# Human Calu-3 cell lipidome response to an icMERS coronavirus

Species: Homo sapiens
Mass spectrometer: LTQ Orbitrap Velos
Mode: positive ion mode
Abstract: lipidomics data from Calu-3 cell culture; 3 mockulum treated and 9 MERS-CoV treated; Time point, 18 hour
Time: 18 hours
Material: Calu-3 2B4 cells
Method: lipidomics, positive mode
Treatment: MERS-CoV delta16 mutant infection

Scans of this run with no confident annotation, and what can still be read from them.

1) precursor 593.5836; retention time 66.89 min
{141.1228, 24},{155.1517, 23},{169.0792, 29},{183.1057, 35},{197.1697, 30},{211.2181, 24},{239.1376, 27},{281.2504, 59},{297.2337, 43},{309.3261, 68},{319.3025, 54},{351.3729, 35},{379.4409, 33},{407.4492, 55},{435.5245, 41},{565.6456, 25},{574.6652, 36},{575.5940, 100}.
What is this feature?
Ion formula probably C39H77O3+. This scan alone may not settle the call.

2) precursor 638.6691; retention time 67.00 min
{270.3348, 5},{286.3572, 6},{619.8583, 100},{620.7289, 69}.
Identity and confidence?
Ion formula C42H86NO2+; adduct and structure open. What was isolated is the M+2 isotope of that ion.

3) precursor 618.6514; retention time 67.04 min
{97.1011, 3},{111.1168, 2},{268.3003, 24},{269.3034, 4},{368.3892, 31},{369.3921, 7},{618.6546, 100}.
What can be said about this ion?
Ion C42H84NO+, likely [M+H]+ of C42H83NO; structure open. Confidence 0.72.
Structure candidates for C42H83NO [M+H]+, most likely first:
N-[(Z)-octadec-9-enyl]tetracosanamide, CCCCCCCCC=CCCCCCCCCNC(=O)CCCCCCCCCCCCCCCCCCCCCCC, p=0.50
not listed, p=0.50
Assigned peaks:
97.1011: C7H13+
111.1168: C8H15+
268.3003: C18H38N+
368.3892: C24H50NO+
618.6546: C42H84NO+ (precursor)

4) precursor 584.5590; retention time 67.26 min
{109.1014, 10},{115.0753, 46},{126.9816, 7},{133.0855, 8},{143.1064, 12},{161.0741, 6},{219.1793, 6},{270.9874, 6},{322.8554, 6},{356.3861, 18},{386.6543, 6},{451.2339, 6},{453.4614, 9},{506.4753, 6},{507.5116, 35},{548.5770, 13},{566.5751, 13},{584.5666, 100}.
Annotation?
By mass alone: 143.1064 C8H15O2+, 115.0753 C6H11O2+, 109.1014 C8H13+.

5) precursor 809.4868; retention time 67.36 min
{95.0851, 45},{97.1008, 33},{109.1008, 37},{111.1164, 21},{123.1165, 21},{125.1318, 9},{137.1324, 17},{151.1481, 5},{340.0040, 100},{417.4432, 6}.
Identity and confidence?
By mass alone: 137.1324 C10H17+, 125.1318 C9H17+, 123.1165 C9H15+, 111.1164 C8H15+, 109.1008 C8H13+, 97.1008 C7H13+, 95.0851 C7H11+.

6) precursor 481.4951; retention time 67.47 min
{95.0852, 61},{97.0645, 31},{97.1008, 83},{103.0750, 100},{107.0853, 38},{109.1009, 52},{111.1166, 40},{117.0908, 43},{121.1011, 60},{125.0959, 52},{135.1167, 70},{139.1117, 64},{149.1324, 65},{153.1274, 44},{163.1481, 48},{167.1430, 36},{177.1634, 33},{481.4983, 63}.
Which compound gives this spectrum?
[M+H]+ of C32H64O2; a weak lead is Methyl hentriacontanoate, CCCCCCCCCCCCCCCCCCCCCCCCCCCCCCC(=O)OC or something close to it. Likely class: Fatty Acyls. Confidence 0.51.
Structure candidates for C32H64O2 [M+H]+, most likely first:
Methyl hentriacontanoate, CCCCCCCCCCCCCCCCCCCCCCCCCCCCCCC(=O)OC, p=0.21
ethyl triacontanoate, CCCCCCCCCCCCCCCCCCCCCCCCCCCCCC(=O)OCC, p=0.05
hexyl hexacosanoate, CCCCCCCCCCCCCCCCCCCCCCCCCC(=O)OCCCCCC, p=0.04
not listed, p=0.70
Assigned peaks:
95.0852: C7H11+
97.0645: C6H9O+
97.1008: C7H13+
103.0750: C5H11O2+
107.0853: C8H11+
109.1009: C8H13+
111.1166: C8H15+
117.0908: C6H13O2+
121.1011: C9H13+
125.0959: C8H13O+
135.1167: C10H15+
139.1117: C9H15O+
149.1324: C11H17+
153.1274: C10H17O+
163.1481: C12H19+
167.1430: C11H19O+
177.1634: C13H21+
481.4983: C32H65O2+ (precursor)

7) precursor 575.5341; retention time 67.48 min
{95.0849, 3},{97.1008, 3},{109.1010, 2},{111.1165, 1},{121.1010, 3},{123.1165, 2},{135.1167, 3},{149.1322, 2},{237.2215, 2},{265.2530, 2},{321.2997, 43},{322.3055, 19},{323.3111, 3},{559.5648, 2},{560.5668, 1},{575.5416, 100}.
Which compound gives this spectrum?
By mass alone: 135.1167 C10H15+, 121.1010 C9H13+, 109.1010 C8H13+, 97.1008 C7H13+, 95.0849 C7H11+.

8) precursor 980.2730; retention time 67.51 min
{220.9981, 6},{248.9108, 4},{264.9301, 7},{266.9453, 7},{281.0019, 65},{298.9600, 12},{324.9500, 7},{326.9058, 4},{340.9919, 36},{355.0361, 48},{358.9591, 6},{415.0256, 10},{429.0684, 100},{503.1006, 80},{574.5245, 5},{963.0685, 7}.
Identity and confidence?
Likely siloxane background ion. This scan alone may not settle the call. Confidence 0.93.

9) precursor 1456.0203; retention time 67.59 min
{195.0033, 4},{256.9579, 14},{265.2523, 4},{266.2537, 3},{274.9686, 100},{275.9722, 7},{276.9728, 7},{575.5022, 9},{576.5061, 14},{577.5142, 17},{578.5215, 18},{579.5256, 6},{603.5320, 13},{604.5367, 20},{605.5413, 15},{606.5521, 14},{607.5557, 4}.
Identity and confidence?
Ion formula probably C81H149O17P2+. This ion alone may not settle the call. Much of the strong signal is not assigned to this ion.

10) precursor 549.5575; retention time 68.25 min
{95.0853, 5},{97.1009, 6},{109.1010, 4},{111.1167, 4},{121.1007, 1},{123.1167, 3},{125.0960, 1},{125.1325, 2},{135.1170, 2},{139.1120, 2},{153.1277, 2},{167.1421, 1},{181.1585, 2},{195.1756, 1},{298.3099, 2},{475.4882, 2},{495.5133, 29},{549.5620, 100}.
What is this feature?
Ion formula probably C37H73O2+. Confidence 0.78.
Assigned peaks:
95.0853: C7H11+
97.1009: C7H13+
109.1010: C8H13+
111.1167: C8H15+
121.1007: C9H13+
123.1167: C9H15+
125.0960: C8H13O+
125.1325: C9H17+
135.1170: C10H15+
139.1120: C9H15O+
153.1277: C10H17O+
167.1421: C11H19O+
181.1585: C12H21O+
475.4882: C33H63O+
495.5133: C33H67O2+
549.5620: C37H73O2+ (precursor)

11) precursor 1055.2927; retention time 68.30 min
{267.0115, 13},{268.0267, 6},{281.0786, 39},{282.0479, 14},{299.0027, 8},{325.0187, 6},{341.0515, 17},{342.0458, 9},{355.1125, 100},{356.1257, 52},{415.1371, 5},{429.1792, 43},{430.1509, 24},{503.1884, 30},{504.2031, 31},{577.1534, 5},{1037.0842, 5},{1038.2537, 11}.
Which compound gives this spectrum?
Likely siloxane background ion. This scan alone may not settle the call. Confidence 0.93.

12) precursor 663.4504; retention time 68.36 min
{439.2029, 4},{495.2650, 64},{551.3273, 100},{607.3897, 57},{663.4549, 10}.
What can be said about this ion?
Likely Tris(2,4-di-tert-butylphenyl)phosphate, CC(C)(C)c1ccc(OP(=O)(Oc2ccc(C(C)(C)C)cc2C(C)(C)C)Oc2ccc(C(C)(C)C)cc2C(C)(C)C)c(C(C)(C)C)c1 or a close isomer (C42H63O4P, [M+H]+). Likely class: Organic phosphoric acids and derivatives. Confidence 0.75.
Structure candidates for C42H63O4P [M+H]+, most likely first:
Tris(2,4-di-tert-butylphenyl)phosphate, CC(C)(C)c1ccc(OP(=O)(Oc2ccc(C(C)(C)C)cc2C(C)(C)C)Oc2ccc(C(C)(C)C)cc2C(C)(C)C)c(C(C)(C)C)c1, p=0.40
tris(3,5-ditert-butylphenyl) phosphate, CC(C)(C)c1cc(OP(=O)(Oc2cc(C(C)(C)C)cc(C(C)(C)C)c2)Oc2cc(C(C)(C)C)cc(C(C)(C)C)c2)cc(C(C)(C)C)c1, p=0.04
not listed, p=0.56
Assigned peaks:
439.2029: C26H32O4P+
495.2650: C30H40O4P+
551.3273: C34H48O4P+
607.3897: C38H56O4P+
663.4549: C42H64O4P+ (precursor)

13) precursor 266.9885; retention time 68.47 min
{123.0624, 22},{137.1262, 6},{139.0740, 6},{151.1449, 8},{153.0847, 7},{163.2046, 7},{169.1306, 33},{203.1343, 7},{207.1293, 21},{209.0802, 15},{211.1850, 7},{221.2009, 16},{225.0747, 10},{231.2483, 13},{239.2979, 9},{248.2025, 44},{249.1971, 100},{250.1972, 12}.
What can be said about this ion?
Likely inorganic or metal-containing ion. This scan alone may not settle the call. Confidence 0.78.

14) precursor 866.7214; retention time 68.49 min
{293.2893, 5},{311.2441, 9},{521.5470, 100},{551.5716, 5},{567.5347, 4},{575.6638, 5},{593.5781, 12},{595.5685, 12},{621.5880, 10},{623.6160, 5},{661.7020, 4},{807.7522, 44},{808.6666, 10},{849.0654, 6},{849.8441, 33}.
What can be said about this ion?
Ion formula C55H96NO6+; adduct and structure open. This scan alone may not settle the call.

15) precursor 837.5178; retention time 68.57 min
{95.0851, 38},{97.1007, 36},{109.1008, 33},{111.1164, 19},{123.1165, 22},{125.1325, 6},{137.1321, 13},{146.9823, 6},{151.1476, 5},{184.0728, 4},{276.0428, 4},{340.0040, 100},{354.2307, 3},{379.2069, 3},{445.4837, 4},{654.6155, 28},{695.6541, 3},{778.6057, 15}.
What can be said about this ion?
By mass alone: 137.1321 C10H17+, 125.1325 C9H17+, 123.1165 C9H15+, 111.1164 C8H15+, 109.1008 C8H13+, 97.1007 C7H13+, 95.0851 C7H11+.
